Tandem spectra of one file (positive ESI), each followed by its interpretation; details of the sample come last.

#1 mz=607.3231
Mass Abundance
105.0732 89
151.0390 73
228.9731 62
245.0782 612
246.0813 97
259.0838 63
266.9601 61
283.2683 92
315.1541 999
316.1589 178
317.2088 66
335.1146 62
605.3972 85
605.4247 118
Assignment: Best ion formula, uncertain: C34H48NaO8+. Retention 6.8 min.

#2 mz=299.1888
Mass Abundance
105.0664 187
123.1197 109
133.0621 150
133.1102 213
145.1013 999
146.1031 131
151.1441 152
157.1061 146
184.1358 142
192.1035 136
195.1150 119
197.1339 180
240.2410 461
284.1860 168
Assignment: Not annotated. Retention 5.2 min.

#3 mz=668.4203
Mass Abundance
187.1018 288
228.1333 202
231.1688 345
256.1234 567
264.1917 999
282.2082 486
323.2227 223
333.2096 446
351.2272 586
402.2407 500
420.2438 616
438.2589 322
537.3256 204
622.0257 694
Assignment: C33H58N5O9+; most likely C33H57N5O9 as [M+H]+. No structure assigned. Class: Peptidomimetics. Retention 6.2 min.
Chance of each structure for C33H57N5O9 [M+H]+: Stephensiolide F, CCCCCCC=CCCCC(=O)NC1C(=O)NC(CO)C(=O)NC(CO)C(=O)NC(C(C)C)C(=O)NC(C(C)CC)C(=O)OC1C, p=0.38; none of these, p=0.62
Peak assignments: 228.1333 = C10H18N3O3+; 256.1234 = C6H18N5O6+; 264.1917 = C11H26N3O4+; 282.2082 = C16H28NO3+; 333.2096 = C21H25N4+; 351.2272 = C19H31N2O4+; 402.2407 = C22H32N3O4+; 420.2438 = C17H34N5O7+; 537.3256 = C27H45N4O7+

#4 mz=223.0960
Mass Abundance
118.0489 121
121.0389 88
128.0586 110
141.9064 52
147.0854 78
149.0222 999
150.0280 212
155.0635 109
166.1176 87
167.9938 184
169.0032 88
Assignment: C12H15O4+; most likely C12H14O4 as [M+H]+. No structure assigned. Retention 6.7 min.

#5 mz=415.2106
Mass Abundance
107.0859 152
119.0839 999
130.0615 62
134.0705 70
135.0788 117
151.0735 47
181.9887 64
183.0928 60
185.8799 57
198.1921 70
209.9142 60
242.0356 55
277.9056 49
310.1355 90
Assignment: Best ion formula, uncertain: C22H32NaO6+. Retention 5.4 min.
Peak assignments: 107.0859 = C8H11+; 135.0788 = C7H12NaO+; 151.0735 = C7H12NaO2+

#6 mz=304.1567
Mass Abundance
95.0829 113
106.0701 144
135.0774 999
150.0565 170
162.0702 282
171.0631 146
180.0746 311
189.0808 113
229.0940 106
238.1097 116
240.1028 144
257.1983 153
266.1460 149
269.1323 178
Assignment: Unknown. Retention 5.8 min.

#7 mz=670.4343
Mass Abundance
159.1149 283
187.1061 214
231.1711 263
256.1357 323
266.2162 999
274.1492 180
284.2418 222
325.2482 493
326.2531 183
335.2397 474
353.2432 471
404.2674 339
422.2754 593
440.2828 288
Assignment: Best ion formula, uncertain: C33H60N5O9+. Retention 6.5 min.
Chance of each structure for C33H59N5O9 [M+H]+: Stephensiolide I, CCCCCCCCCCCC(=O)NC1C(=O)NC(CO)C(=O)NC(CO)C(=O)NC(C(C)C)C(=O)NC(C(C)CC)C(=O)OC1C, p=0.20; none of these, p=0.80
Peak assignments: 231.1711 = C11H23N2O3+; 274.1492 = C10H20N5O4+; 325.2482 = C18H33N2O3+; 335.2397 = C24H31O+; 353.2432 = C19H33N2O4+; 440.2828 = C20H42NO9+

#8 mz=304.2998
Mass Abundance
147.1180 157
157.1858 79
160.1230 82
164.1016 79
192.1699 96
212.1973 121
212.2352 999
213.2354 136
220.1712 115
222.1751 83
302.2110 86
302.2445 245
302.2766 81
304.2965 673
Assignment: Precursor loses C3H9NO2 to 213.2354. Low-mass fragments fit 147.1180 C11H15+. Retention 5.9 min.

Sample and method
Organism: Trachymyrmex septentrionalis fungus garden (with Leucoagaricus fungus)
Mass spectrometer: maXis
Sample metadata: extract: dichloromethane-methanol 2:1; health: healthy; latitude and longitude as deposited: 34.68 N, 78.60 W; method: UPLC C18 reversed phase, maXis Q-TOF, ESI positive; setting: North Carolina (colony collection site); material: fungus garden
Title: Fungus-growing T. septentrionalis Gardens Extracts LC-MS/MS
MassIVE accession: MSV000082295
